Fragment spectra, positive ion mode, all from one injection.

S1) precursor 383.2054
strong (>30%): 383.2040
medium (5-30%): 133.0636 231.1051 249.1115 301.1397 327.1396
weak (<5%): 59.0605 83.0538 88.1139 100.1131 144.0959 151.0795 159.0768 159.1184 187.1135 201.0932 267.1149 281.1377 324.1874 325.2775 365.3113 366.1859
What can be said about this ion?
The ion is C18H32NaO7+. Another ion of the same compound would help confirm this. Retention 71 s.

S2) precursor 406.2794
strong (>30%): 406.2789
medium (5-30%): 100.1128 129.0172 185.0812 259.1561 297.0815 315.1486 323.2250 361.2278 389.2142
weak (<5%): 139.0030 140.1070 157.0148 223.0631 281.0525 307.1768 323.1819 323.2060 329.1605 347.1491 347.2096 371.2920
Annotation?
Tentative composition C20H40NO7+. The call may need more than this one scan. Retention 71 s.

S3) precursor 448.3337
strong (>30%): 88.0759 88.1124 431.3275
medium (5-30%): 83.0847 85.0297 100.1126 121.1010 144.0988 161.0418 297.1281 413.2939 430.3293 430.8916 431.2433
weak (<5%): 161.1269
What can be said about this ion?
Low-mass fragments fit 121.1010 C9H13+, 100.1126 C6H14N+, 88.1124 C5H14N+, 88.0759 C4H10NO+, 83.0847 C6H11+. Formula candidates: C29H42N3O+ (score 0.15, explains 64%). Retention 72 s.

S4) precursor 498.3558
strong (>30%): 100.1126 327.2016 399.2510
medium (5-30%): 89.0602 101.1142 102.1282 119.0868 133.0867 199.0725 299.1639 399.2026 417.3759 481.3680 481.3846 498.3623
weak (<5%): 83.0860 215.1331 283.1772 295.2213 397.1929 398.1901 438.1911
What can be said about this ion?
Low-mass fragments fit 133.0867 C6H13O3+, 102.1282 C6H16N+, 100.1126 C6H14N+, 89.0602 C4H9O2+. Retention 72 s.

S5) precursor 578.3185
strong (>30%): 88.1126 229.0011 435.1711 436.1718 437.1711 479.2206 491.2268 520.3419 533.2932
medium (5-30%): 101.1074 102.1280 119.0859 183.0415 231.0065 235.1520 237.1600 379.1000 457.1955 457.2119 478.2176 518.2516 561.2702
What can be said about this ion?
Low-mass fragments fit 119.0859 C9H11+, 102.1280 C6H16N+, 101.1074 C5H13N2+, 88.1126 C5H14N+. Retention 104 s.

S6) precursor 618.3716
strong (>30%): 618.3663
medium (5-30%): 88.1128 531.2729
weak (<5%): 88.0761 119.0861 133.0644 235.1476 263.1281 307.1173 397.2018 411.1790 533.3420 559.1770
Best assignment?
Low-mass fragments fit 119.0861 C9H11+, 88.1128 C5H14N+, 88.0761 C4H10NO+. Retention 118 s.

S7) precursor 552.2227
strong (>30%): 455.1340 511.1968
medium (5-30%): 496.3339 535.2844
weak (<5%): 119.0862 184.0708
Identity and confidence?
Formula candidates: C30H34NO9+ (score 0.23, explains 70%). Retention 125 s.

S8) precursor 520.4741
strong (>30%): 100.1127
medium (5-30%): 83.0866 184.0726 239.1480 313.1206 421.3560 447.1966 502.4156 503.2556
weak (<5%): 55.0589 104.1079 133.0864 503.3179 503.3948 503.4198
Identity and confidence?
Low-mass fragments fit 100.1127 C6H14N+, 83.0866 C6H11+. Formula candidates: C33H62NO3+ (score 0.43, explains 42%). Retention 127 s.

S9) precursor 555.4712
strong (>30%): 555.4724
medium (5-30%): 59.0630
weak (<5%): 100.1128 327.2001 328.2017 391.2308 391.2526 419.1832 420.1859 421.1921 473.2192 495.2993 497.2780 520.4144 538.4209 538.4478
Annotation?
Mass differences fit NH3 to 538.4478. Low-mass fragments fit 100.1128 C6H14N+. Retention 163 s.

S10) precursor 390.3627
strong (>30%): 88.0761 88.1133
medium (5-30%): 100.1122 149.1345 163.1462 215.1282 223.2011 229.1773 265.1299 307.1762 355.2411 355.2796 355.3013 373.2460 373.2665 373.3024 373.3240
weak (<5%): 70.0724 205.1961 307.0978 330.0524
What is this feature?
Low-mass fragments fit 100.1122 C6H14N+, 88.0761 C4H10NO+. Retention 165 s.

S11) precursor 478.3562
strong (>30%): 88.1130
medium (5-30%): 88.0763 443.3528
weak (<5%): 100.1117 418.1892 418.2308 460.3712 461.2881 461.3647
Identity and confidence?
Low-mass fragments fit 88.1130 C5H14N+, 88.0763 C4H10NO+. Retention 170 s.

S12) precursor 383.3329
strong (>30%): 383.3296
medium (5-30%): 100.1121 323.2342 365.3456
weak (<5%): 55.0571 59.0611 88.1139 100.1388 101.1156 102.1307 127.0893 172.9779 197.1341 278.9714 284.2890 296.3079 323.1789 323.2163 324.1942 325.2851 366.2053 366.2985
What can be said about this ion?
Low-mass fragments fit 100.1121 C6H14N+, 59.0611 C2H7N2+. Retention 178 s.

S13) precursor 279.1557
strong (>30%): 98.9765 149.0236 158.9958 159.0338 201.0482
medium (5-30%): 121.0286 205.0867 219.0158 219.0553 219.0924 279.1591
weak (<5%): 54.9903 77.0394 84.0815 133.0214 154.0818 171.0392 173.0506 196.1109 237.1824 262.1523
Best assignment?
Probably not a sample metabolite as such: calcium adduct ion, CaC10H27N2O4+. Retention 190 s.

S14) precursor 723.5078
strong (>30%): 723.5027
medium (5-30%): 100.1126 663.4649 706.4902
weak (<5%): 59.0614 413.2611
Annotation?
Low-mass fragments fit 100.1126 C6H14N+, 59.0614 C2H7N2+. Retention 205 s.

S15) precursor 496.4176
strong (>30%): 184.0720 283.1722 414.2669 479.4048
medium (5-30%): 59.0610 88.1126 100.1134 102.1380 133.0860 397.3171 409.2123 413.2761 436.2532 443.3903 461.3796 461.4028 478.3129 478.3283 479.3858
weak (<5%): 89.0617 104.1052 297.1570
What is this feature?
Low-mass fragments fit 88.1126 C5H14N+, 59.0610 C2H7N2+. Retention 218 s.

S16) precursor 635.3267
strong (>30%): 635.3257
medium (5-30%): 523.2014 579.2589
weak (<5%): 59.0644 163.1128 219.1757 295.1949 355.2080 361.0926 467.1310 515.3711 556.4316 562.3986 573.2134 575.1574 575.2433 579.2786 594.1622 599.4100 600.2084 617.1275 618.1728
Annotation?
Low-mass fragments fit 163.1128 C11H15O+. Retention 226 s.

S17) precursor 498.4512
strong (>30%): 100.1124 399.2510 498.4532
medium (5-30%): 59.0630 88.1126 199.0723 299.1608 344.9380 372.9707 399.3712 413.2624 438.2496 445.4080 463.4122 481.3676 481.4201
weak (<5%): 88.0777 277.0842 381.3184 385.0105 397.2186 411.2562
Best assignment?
Low-mass fragments fit 100.1124 C6H14N+, 88.1126 C5H14N+. Retention 236 s.

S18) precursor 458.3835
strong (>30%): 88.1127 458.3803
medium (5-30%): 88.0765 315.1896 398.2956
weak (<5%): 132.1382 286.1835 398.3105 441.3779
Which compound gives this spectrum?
Formula candidates: C26H52NO5+ (score 0.76, explains 59%). Assuming C26H52NO5+: main product ions: 132.1382 C7H18NO+, 88.1127 C5H14N+, 88.0765 C4H10NO+. Retention 245 s.

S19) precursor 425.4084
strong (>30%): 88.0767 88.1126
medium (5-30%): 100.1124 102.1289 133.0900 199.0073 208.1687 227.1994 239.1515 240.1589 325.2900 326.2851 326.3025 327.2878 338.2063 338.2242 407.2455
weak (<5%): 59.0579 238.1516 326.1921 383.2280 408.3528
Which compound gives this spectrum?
Low-mass fragments fit 100.1124 C6H14N+, 88.1126 C5H14N+, 88.0767 C4H10NO+. Formula candidates: C26H53N2O2+ (score 0.23, explains 36%). Retention 271 s.

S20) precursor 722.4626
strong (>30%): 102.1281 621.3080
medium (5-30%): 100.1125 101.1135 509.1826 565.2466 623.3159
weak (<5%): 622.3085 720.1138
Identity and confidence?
Low-mass fragments fit 102.1281 C6H16N+, 100.1125 C6H14N+. Retention 282 s.

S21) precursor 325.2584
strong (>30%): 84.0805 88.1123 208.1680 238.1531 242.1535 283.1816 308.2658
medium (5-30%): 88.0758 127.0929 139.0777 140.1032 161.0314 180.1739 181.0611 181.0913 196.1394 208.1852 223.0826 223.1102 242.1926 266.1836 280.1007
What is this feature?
Low-mass fragments fit 88.1123 C5H14N+, 88.0758 C4H10NO+, 84.0805 C5H10N+. Retention 291 s.

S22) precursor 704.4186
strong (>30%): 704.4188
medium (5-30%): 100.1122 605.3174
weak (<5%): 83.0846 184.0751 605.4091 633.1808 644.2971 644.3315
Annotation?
Low-mass fragments fit 100.1122 C6H14N+, 83.0846 C6H11+. Retention 304 s.

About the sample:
Organism: Homo sapiens
Method: reversed-phase LC-MS, positive mode, QTOF
Treatment: peak exercise
Material: plasma
Clinical group: scleroderma with PAH
Data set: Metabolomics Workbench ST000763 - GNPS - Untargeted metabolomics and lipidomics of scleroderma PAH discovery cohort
